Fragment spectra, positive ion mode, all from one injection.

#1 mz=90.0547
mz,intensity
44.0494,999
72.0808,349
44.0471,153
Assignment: Ion C3H8NO2+, likely [M+H]+ of C3H7NO2; structure open. (p = 0.83). Retention time: 345 s. CE 50.
Peaks:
  44.0494 C2H6N+ (CH2O2 lost)
Structure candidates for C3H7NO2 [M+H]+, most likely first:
  Methylglycinate, COC(=O)CN, p=0.12
  none of these, p=0.88

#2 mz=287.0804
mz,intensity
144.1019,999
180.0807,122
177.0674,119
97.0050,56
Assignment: Ion formula probably C9H21O6P2+. This scan alone may not settle the call. Much of the strong signal is not assigned to this ion. The spectrum may be mixed. Retention time: 345 s. CE 50.

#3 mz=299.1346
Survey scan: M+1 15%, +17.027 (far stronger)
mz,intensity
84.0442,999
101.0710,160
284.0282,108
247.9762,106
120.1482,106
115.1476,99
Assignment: Ion formula probably C12H19N4O5+. This scan alone may not settle the call. (p = 0.70). Retention time: 345 s. CE 50.
Peaks:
  84.0442 C4H6NO+
  101.0710 C4H9N2O+

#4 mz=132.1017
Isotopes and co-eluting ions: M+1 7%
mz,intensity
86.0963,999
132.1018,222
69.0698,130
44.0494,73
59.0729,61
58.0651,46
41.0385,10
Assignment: [M+H]+ of C6H13NO2; probably Leucine, CC(C)CC(N)C(=O)O or a near isomer. (p = 0.82). Retention time: 346 s. CE 50.
Peaks:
  44.0494 C2H6N+ (C4H8O2 lost)
  58.0651 C3H8N+ (C3H6O2 lost)
  69.0698 C5H9+ (CH5NO2 lost)
  86.0963 C5H12N+ (CH2O2 lost)
  132.1018 C6H14NO2+ precursor
Structure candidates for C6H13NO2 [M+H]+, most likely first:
  Leucine, CC(C)CC(N)C(=O)O, p=0.82
  none of these, p=0.18

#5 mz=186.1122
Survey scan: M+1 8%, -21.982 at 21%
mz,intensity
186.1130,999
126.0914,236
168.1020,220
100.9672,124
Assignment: Ion C9H16NO3+, likely [M+H]+ of C9H15NO3; structure open. (p = 0.83). Retention time: 346 s. CE 50.
Peaks:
  126.0914 C7H12NO+ (C2H4O2 lost)
  168.1020 C9H14NO2+ (H2O lost)
  186.1130 C9H16NO3+ precursor
Structure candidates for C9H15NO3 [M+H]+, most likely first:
  Ecgonine, CN1C2CCC1C(C(=O)O)C(O)C2, p=0.37
  Bao gong teng A, CC(=O)OC1CC2NC1CCC2O, p=0.05
  3-(2-oxoazepan-1-yl)propanoic acid, O=C(O)CCN1CCCCCC1=O, p=0.03
  none of these, p=0.55

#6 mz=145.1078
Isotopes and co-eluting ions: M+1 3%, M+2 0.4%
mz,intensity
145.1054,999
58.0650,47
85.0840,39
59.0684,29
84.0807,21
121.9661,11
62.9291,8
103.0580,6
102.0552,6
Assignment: Small ions: 84.0807 C5H10N+, 58.0650 C3H8N+. Possible markers: 84.0807 (lysine or pipecolate immonium). Formula: undetermined. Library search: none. Retention time: 346 s. CE 50.

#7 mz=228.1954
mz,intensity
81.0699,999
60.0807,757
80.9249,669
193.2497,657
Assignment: Ion C13H26NO2+, likely [M+H]+ of C13H25NO2; structure open. (p = 0.83). Retention time: 346 s. CE 50.
Peaks:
  60.0807 C3H10N+
  81.0699 C6H9+

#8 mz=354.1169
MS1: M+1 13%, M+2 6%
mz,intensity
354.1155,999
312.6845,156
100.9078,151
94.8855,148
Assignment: The ion is C12H21KN5O5+. Another ion of the same compound would help confirm this. Retention time: 347 s. CE 50.

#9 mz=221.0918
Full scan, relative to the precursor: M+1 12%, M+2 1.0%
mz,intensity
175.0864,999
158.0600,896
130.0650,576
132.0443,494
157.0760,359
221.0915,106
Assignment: [M+H]+ of C11H12N2O3; best candidate, uncertain: Oxindolylalanine, NC(CC1C(=O)Nc2ccccc21)C(=O)O. Class: Indoles and derivatives. (p = 0.64). Retention time: 347 s. CE 50.
Peaks:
  130.0650 C9H8N+ (C2H5NO3 lost)
  132.0443 C8H6NO+ (C3H7NO2 lost)
  157.0760 C10H9N2+ (CH2O2 + H2O lost)
  158.0600 C10H8NO+ (CH5NO2 lost)
  175.0864 C10H11N2O+ (CH2O2 lost)
  221.0915 C11H13N2O3+ precursor
Structure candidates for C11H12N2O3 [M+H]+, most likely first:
  Oxindolylalanine, NC(CC1C(=O)Nc2ccccc21)C(=O)O, p=0.64
  O=C(O)C1CC2c3ccccc3NOC2N1, p=0.04
  2-(3-amino-2-oxo-3,4-dihydro-1H-quinolin-4-yl)acetic acid, NC1C(=O)Nc2ccccc2C1CC(=O)O, p=0.04
  O=C(O)C1CC2(O)c3ccccc3NC2N1, p=0.03
  none of these, p=0.25

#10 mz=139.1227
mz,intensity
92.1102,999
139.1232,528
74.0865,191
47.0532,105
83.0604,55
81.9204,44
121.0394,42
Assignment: The ion is C8H15N2+. This scan alone may not settle the call. Much of the strong signal is not assigned to this ion. The spectrum may be mixed. Retention time: 347 s. CE 50.

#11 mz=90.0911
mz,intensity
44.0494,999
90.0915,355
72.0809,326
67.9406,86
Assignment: Ion C4H12NO+, likely [M+H]+ of C4H11NO; structure open. (p = 0.89) The spectrum may be mixed. Retention time: 347 s. CE 50.
Peaks:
  44.0494 C2H6N+ (C2H6O lost)
  72.0809 C4H10N+ (H2O lost)
  90.0915 C4H12NO+ precursor
Structure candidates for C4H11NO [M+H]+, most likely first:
  Dimethylethanolamine, CN(C)CCO, p=0.41
  2-(ethylamino)ethanol, CCNCCO, p=0.09
  none of these, p=0.50

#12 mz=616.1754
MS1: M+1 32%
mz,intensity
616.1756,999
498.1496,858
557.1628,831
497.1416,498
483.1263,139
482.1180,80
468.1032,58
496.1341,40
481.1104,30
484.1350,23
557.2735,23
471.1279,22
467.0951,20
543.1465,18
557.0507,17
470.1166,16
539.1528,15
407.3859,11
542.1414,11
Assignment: Candidate ion formulas, none certain: C24H36NNaO14P+ (score 0.28, explains 92%). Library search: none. Retention time: 347 s. CE 50.

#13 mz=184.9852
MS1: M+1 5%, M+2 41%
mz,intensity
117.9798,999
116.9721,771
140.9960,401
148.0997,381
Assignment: Likely inorganic or metal-containing ion. (p = 0.65). Retention time: 348 s. CE 50.

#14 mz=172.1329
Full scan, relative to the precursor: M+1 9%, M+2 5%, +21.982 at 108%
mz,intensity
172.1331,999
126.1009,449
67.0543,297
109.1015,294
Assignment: The ion is C9H18NO2+. (p = 1.00). Retention time: 348 s. CE 50.
Peaks:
  67.0543 C5H7+
  109.1015 C8H13+ (CH5NO2 lost)
  172.1331 C9H18NO2+ precursor

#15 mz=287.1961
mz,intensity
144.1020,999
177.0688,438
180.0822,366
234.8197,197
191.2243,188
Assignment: Ion formula probably C14H27N2O4+. Much of the strong signal is not assigned to this ion. The spectrum may be mixed. Retention time: 348 s. CE 50.

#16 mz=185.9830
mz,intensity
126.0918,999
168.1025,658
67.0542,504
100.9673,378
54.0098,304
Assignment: Likely inorganic or metal-containing ion. This scan alone may not settle the call. (p = 0.78) The spectrum may be mixed. Retention time: 348 s. CE 50.

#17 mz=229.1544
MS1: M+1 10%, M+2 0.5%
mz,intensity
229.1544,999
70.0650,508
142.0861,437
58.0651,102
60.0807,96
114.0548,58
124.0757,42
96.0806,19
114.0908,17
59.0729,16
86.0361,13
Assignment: [M]+ of C11H21N2O3; best candidate, uncertain: Tmap, CC(C(=O)N1CCCC1C(=O)[O-])[N+](C)(C)C. (p = 0.70). Retention time: 348 s. CE 50.
Peaks:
  58.0651 C3H8N+
  60.0807 C3H10N+
  70.0650 C4H8N+
  114.0548 C5H8NO2+
  124.0757 C7H10NO+
  142.0861 C7H12NO2+ (C4H9NO lost)
  229.1544 C11H21N2O3+ precursor
Structure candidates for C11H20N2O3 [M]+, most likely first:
  Tmap, CC(C(=O)N1CCCC1C(=O)[O-])[N+](C)(C)C, p=0.70
  none of these, p=0.30

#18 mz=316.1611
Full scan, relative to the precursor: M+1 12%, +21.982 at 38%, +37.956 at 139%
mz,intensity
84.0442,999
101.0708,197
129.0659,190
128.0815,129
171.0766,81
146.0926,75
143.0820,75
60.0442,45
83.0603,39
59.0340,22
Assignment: [M+H]+ of C12H21N5O5; probably N2-Acetyl-glutaminyl-glutamamide, CC(=O)NC(CCC(N)=O)C(=O)NC(CCC(N)=O)C(N)=O or a near isomer. (p = 0.78). Retention time: 348 s. CE 50.
Peaks:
  60.0442 C2H6NO+
  84.0442 C4H6NO+
  101.0708 C4H9N2O+
  128.0815 C5H10N3O+
  129.0659 C5H9N2O2+
  143.0820 C6H11N2O2+
  146.0926 C5H12N3O2+
  171.0766 C7H11N2O3+
Structure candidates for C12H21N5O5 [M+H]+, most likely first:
  N2-Acetyl-glutaminyl-glutamamide, CC(=O)NC(CCC(N)=O)C(=O)NC(CCC(N)=O)C(N)=O, p=0.78
  none of these, p=0.22

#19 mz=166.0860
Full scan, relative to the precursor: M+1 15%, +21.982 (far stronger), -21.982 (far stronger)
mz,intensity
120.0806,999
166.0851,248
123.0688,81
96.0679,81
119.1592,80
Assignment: Ion C9H12NO2+, likely [M+H]+ of C9H11NO2; structure open. (p = 0.84). Retention time: 349 s. CE 50.
Peaks:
  120.0806 C8H10N+ (CH2O2 lost)
  166.0851 C9H12NO2+ precursor
Structure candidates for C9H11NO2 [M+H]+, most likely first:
  Phenylalanine, NC(Cc1ccccc1)C(=O)O, p=0.14
  none of these, p=0.86

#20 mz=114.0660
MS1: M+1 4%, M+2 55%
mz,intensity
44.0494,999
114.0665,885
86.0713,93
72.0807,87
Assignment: Likely Creatinine, CN1CC(=O)NC1=N (C4H7N3O, [M+H]+). (p = 0.87). Retention time: 349 s. CE 50.
Peaks:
  44.0494 C2H6N+ (C2H2N2O lost)
  86.0713 C3H8N3+ (CO lost)
  114.0665 C4H8N3O+ precursor
Structure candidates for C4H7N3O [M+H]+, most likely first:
  Creatinine, CN1CC(=O)NC1=N, p=0.87
  none of these, p=0.13

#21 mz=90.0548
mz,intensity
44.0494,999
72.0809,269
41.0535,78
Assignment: Ion C3H8NO2+, likely [M+H]+ of C3H7NO2; structure open. (p = 0.83). Retention time: 349 s. CE 50.
Peaks:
  44.0494 C2H6N+ (CH2O2 lost)
Structure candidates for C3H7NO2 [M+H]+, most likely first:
  Alanine, CC(N)C(=O)O, p=0.30
  beta-Alanine, NCCC(=O)O, p=0.03
  Sarcosine, CNCC(=O)O, p=0.03
  none of these, p=0.64

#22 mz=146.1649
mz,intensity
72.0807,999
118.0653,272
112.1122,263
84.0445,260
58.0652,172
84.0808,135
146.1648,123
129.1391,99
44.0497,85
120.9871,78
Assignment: Likely spermidine, NCCCCNCCCN (C7H19N3, [M+H]+). (p = 0.82) The spectrum may be mixed. Retention time: 350 s. CE 50.
Peaks:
  44.0497 C2H6N+
  58.0652 C3H8N+ (C4H12N2 lost)
  72.0807 C4H10N+ (piece *CCCCN)
  129.1391 C7H17N2+ (NH3 lost)
  146.1648 C7H20N3+ precursor
Structure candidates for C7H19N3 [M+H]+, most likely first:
  spermidine, NCCCCNCCCN, p=0.82
  none of these, p=0.18

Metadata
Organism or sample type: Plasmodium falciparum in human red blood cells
Instrument: Thermo Orbitrap Exploris 240
Strain: PfD7-GFP
Treatment: vehicle (DMSO)
Material: red blood cells
Health: infected
Time: 12 h
Sample: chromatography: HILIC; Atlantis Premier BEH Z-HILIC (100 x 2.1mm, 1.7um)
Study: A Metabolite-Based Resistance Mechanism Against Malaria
